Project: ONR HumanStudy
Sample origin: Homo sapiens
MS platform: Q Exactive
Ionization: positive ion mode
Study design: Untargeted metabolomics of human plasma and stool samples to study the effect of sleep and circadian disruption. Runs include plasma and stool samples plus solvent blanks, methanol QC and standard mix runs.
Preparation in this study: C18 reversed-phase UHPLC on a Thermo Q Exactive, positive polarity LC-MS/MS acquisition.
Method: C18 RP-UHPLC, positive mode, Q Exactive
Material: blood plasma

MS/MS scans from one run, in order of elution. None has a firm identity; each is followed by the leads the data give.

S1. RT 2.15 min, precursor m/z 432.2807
87.0446:49[C4H7O2+] 89.0596:999[C4H9O2+ (piece *CCOCCO)] 133.0860:654[C6H13O3+ (piece *CCOCCOCCO)] 134.0907:50 177.1120:150[C8H17O4+ (piece *CCOCCOCCOCCO)] 415.2536:163[C18H39O10+]
Call: Likely Nonaethylene glycol, OCCOCCOCCOCCOCCOCCOCCOCCOCCO (C18H38O10, [M+NH4]+). Likely class: Organooxygen compounds. Estimated probability 0.88.
Candidates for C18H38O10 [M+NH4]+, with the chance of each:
Nonaethylene glycol, OCCOCCOCCOCCOCCOCCOCCOCCOCCO (0.88)
other (0.12)

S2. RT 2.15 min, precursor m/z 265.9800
117.0572:488[C8H7N+•] 143.0730:349[C10H9N+•] 220.9081:117 223.9703:999[C9H7BrNO+] 224.9770:124[C9H8BrNO+•] 225.9685:615 265.9810:359[C11H9BrNO2+ precursor]
Call: Ion formula probably C11H9BrNO2+. Estimated probability 0.63.

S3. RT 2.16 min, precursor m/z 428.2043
86.0964:169[C5H12N+] 104.1069:999[C5H14NO+] 125.0009:44[C2H6O4P+] 184.0733:928[C5H15NO4P+] 185.0798:61[C9H13O4+] 410.2012:66 428.2033:234[C17H35NO9P+ precursor]
Call: Likely the lipid LPC 9:1;O2 (C17H34NO9P, [M+H]+). Estimated probability 0.77.

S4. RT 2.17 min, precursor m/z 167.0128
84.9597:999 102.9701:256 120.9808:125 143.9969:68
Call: Likely inorganic or metal-containing ion. Estimated probability 0.80.

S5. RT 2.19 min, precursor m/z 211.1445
70.0653:387[C4H8N+] 80.9485:70 83.0224:260 84.9604:92 86.0964:694[C5H12N+] 88.0763:211[C4H10NO+] 88.9530:76 91.0550:266[C7H7+] 94.0660:258[C6H8N+] 95.0864:67[C7H11+] 98.0610:275[C5H8NO+] 119.0615:304 151.0400:77 151.0775:306 165.0931:306 193.0886:302 195.0942:168 211.1439:999[C11H19N2O2+ precursor]
Call: Ion formula probably C11H19N2O2+. Estimated probability 0.84.

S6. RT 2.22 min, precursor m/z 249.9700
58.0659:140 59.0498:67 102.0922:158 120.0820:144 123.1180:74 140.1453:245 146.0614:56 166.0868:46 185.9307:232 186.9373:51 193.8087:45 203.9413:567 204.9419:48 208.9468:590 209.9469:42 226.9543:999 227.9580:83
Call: Likely inorganic or metal-containing ion. Estimated probability 0.80.

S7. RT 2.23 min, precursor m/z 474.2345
81.0706:117[C6H9+] 84.0816:176[C5H10N+] 89.0596:499[C4H9O2+] 99.0445:105[C5H7O2+] 102.0923:138[C5H12NO+] 115.0399:70[C5H7O3+] 123.1168:551[C9H15+] 124.1216:68 133.0861:253[C6H13O3+] 159.0674:178[C10H9NO+•] 177.1137:68 203.0555:208[C8H11O6+] 216.1229:799[C10H18NO4+] 217.1292:45 220.0834:43 260.1124:999[C11H18NO6+] 261.1196:154 474.2336:456[C22H36NO10+ precursor]
Call: Ion formula probably C22H36NO10+. Estimated probability 0.70.

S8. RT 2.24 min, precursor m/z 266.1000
72.0817:149[C4H10N+] 73.0291:52[C3H5O2+] 101.0244:185[C4H5O3+] 118.0874:81[C5H12NO2+] 120.0808:999[C8H10N+] 121.0849:47 121.1020:42[C9H13+] 123.0813:53[C8H11O+] 131.0506:46 149.0243:96[C8H5O3+] 166.0885:227 202.0862:381[C12H12NO2+] 220.0994:53 220.9079:72 221.9070:53 248.0936:77
Call: [M+H]+ of C13H15NO5; best candidate, uncertain: N-succinyl-phenylalanine, O=C(O)CCC(=O)NC(Cc1ccccc1)C(=O)O. Likely class: Carboxylic acids and derivatives. Estimated probability 0.62.
Candidates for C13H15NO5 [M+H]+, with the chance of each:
N-succinyl-phenylalanine, O=C(O)CCC(=O)NC(Cc1ccccc1)C(=O)O (0.62)
other (0.38)

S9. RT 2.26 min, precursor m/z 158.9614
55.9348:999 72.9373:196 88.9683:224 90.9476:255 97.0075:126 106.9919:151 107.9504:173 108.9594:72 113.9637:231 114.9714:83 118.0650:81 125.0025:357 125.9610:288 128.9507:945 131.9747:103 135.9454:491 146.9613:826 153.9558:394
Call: Likely inorganic or metal-containing ion. Estimated probability 0.80.

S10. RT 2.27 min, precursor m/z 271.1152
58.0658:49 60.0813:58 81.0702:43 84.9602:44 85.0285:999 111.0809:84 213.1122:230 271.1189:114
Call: By mass alone: 85.0285 C4H5O2+, 60.0813 C3H10N+. Commonly read as 85.0285 (the acylcarnitine marker), though other structures fit.

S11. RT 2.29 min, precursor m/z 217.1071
55.0551:103[C4H7+] 83.0492:170[C5H7O+] 89.0597:160[C4H9O2+] 101.0597:160[C5H9O2+] 111.0440:641[C6H7O2+] 112.0486:48 127.0770:55 129.0546:217[C6H9O3+] 155.0724:999 156.0736:138 172.9528:69 173.0808:964[C8H13O4+] 174.0842:106 176.9721:66 194.9436:182 199.0995:88 200.1287:92 217.1069:781[C10H17O5+ precursor]
Call: Composition C10H17O5+; not identified further. Estimated probability 0.99.

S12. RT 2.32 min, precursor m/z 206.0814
84.9597:946 102.9703:208 118.0651:808[C8H8N+ (piece *c1c[nH]c2ccccc12)] 120.9808:113 125.9863:166 130.0652:613[C9H8N+ indolylmethyl (quinolinium)] 132.0810:171[C9H10N+ (piece *Cc1c[nH]c2ccccc12)] 143.9968:530 144.0807:144[C10H10N+] 146.0600:606[C9H8NO+] 152.0615:110 160.0756:981[C10H10NO+] 161.0810:111 170.0599:344[C11H8NO+] 184.9693:153 188.0705:999[C11H10NO2+] 189.0759:222 206.0810:557[C11H12NO3+ precursor]
Call: Likely Indolelactic acid, O=C(O)C(O)Cc1c[nH]c2ccccc12 (C11H11NO3, [M+H]+). Likely class: Indoles and derivatives. Estimated probability 0.87.
Candidates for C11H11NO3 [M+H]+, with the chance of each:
Indolelactic acid, O=C(O)C(O)Cc1c[nH]c2ccccc12 (0.87)
other (0.13)

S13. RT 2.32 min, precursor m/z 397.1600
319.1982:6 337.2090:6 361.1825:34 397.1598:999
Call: Ion formula probably C21H26NaO6+. Another ion of the same compound would help confirm this.

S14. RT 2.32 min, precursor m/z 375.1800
57.0339:404[C3H5O+] 69.0701:192[C5H9+] 71.0494:89[C4H7O+] 71.0858:100[C5H11+] 75.0442:256[C3H7O2+] 81.0699:287[C6H9+] 83.0855:116[C6H11+] 87.0442:63[C4H7O2+] 93.0102:134 99.0804:999[C6H11O+] 100.0837:67 103.0389:113[C4H7O3+] 121.0067:57 149.0365:93 167.0469:78 173.1196:205 191.1309:73 375.1782:110[C21H27O6+ precursor]
Call: Composition C21H27O6+; not identified further. A better scan would help confirm this. Estimated probability 0.94.
Candidates, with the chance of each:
COc1cc(CC(CO)C(CO)Cc2cc(OC)c(O)c(OC)c2)ccc1O as [M+H-H2O]+ (0.15)
COc1cc(CC2COCC2Cc2cc(OC)c(O)c(OC)c2)ccc1O as [M+H]+ (in silico) (0.03)
other (0.82)

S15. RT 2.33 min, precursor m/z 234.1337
56.0502:107 57.0706:48[C4H9+] 99.9878:50 102.0549:472 111.0441:261[C6H7O2+] 117.9988:99 129.0554:76[C6H9O3+] 131.0505:51 132.0670:147 155.0705:290[C8H11O3+] 160.0607:187[C6H10NO4+] 173.0809:503[C8H13O4+] 179.1089:56 189.0899:104 199.0988:58 217.0862:162 217.1068:999[C10H17O5+] 218.1131:106
Call: Composition C10H20NO5+; not identified further. Likely class: Carboxylic acids and derivatives. A better scan would help confirm this. Estimated probability 0.97.

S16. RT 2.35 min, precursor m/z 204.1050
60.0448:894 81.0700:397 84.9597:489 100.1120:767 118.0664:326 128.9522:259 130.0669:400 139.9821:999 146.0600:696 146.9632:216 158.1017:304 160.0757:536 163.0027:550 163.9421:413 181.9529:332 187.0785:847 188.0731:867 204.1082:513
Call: Precursor loses NH3 to 187.0785. By mass alone: 100.1120 C6H14N+, 81.0700 C6H9+, 60.0448 C2H6NO+.

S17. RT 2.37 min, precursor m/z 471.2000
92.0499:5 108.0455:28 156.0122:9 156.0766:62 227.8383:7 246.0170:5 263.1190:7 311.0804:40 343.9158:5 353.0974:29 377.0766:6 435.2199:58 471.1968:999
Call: By mass alone: 108.0455 C6H6NO+, 92.0499 C6H6N+.

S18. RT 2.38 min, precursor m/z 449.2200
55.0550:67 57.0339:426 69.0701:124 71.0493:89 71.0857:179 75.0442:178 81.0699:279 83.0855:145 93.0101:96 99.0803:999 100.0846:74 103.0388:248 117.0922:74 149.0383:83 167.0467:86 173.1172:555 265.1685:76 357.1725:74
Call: By mass alone: 117.0922 C6H13O2+, 103.0388 C4H7O3+, 83.0855 C6H11+, 81.0699 C6H9+, 75.0442 C3H7O2+, 71.0857 C5H11+, 69.0701 C5H9+, 57.0339 C3H5O+, 55.0550 C4H7+.

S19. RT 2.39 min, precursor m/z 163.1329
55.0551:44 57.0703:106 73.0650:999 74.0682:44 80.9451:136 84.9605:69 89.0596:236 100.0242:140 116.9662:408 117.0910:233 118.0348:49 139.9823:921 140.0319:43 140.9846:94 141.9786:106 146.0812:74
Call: Likely Diethylene glycol diethyl ether, CCOCCOCCOCC (C8H18O3, [M+H]+). Some main peaks are unassigned, so the spectrum may be mixed.

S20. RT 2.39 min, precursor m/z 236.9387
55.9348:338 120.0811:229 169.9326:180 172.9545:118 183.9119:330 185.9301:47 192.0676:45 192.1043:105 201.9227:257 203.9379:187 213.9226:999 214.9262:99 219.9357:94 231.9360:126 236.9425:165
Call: Likely inorganic or metal-containing ion. Estimated probability 0.80.

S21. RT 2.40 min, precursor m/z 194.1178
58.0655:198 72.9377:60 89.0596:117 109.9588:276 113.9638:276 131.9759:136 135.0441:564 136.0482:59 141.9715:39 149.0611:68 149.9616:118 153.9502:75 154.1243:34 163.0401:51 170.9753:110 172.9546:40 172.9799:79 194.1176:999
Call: Composition C11H16NO2+; not identified further.

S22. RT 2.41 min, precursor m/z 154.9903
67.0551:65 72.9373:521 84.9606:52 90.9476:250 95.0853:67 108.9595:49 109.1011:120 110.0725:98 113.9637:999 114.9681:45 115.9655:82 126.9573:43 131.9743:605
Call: Likely inorganic or metal-containing ion. Estimated probability 0.80.

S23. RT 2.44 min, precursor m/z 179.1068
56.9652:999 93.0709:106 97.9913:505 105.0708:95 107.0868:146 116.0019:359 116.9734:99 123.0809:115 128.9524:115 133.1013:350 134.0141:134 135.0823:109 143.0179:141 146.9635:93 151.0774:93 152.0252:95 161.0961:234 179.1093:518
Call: Precursor loses H2O to 161.0961, CH2O2 to 133.1013. By mass alone: 133.1013 C10H13+, 105.0708 C8H9+, 93.0709 C7H9+.

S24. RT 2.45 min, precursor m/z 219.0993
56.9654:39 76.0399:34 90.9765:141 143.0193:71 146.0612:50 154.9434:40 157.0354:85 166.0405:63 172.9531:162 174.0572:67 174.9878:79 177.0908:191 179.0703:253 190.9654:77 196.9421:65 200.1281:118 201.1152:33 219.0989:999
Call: Composition C11H16NaO3+; not identified further. Another ion of the same compound would help confirm this.

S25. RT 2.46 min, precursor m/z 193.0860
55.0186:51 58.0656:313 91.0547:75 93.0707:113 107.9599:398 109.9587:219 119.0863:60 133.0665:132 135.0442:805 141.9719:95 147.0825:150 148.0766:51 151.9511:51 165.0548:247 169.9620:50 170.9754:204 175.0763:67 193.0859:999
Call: Composition C11H13O3+; not identified further. May be an in-source fragment.
